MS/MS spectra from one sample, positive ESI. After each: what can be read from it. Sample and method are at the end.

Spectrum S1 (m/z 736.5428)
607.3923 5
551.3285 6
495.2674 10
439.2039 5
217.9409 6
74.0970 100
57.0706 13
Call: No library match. Formula candidates: C46H75NO4P+ 0.25. Small ions: 74.0970 C4H12N+. RT 12.5 min.

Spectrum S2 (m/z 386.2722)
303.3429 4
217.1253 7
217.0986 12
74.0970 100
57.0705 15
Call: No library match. Formula candidates: C21H40NO3S+ 0.47. Small ions: 74.0970 C4H12N+. RT 13.4 min.

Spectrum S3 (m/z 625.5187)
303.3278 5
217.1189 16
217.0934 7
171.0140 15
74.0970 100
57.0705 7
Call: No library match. No formula scored well. Small ions: 74.0970 C4H12N+, 57.0705 C4H9+. RT 13.5 min.

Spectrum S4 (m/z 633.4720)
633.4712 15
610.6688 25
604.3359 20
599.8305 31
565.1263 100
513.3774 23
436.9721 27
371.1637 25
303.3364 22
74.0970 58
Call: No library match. No formula scored well. Small ions: 74.0970 C4H12N+. RT 13.9 min.

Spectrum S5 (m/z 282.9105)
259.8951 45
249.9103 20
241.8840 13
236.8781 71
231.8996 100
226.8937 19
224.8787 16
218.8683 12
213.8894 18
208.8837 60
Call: Likely inorganic or metal-containing ion. RT 14.0 min.

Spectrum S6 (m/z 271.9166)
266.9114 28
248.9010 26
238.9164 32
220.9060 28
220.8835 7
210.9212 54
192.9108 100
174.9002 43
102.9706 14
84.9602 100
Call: Likely inorganic or metal-containing ion. RT 14.0 min.

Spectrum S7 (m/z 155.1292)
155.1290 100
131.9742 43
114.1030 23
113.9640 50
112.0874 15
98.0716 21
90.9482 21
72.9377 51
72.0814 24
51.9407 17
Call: Best ion formula, uncertain: C7H15N4+. The call may need more than this one scan. Much of the strong signal is not assigned to this ion. RT 14.1 min.

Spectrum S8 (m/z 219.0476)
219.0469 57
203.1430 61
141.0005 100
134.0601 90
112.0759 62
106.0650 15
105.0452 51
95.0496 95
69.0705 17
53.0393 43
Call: [M+H]+ of C12H10O2S, probably Diphenylsulfone, O=S(=O)(c1ccccc1)c1ccccc1. RT 14.3 min.

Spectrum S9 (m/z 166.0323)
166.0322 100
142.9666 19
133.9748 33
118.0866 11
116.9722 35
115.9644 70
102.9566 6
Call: Likely inorganic or metal-containing ion. RT 14.5 min.

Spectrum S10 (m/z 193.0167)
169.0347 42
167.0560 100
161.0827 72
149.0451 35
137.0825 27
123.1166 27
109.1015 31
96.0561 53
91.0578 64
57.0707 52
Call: Reads as magnesium adduct ion (MgC8H9O2S+). RT 16.0 min.

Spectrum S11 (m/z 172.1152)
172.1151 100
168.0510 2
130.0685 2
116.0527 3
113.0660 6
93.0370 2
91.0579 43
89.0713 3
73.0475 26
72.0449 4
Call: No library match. No formula scored well. RT 16.0 min.

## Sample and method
Mass spectrometer: Q Exactive HF
Preparation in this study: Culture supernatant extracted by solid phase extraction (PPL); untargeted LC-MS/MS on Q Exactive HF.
Extract: solid phase extraction (PPL)
Material: culture supernatant
Dataset: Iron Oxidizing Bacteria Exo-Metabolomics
